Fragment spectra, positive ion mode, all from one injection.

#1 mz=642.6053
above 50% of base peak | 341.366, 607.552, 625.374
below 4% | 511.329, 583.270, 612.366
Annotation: Ion formula probably C39H80NO5+. Elutes at 24.9 min.

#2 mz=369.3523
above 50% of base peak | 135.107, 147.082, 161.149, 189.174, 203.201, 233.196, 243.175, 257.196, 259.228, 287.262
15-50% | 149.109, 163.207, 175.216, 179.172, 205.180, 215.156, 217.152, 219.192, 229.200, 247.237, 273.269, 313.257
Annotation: Composition C27H45+; not identified further. A better scan would help confirm this. Much of the strong signal is not assigned to this ion. Elutes at 28.0 min.

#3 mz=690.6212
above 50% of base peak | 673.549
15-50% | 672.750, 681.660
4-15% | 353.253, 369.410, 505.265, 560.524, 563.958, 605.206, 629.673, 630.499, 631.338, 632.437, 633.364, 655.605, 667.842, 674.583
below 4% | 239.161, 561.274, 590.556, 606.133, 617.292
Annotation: Ion formula probably C47H80NO2+. A better scan would help confirm this. Elutes at 28.2 min.

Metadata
Species: Homo sapiens
Instrument: LTQ Velos ETD
Study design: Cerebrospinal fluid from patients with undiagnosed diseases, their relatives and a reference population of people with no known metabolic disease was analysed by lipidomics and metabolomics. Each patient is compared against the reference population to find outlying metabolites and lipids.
Sample: clinical group: reference population, no known metabolic disease; material: cerebrospinal fluid; method: LC-MS/MS lipidomics, positive mode
Project: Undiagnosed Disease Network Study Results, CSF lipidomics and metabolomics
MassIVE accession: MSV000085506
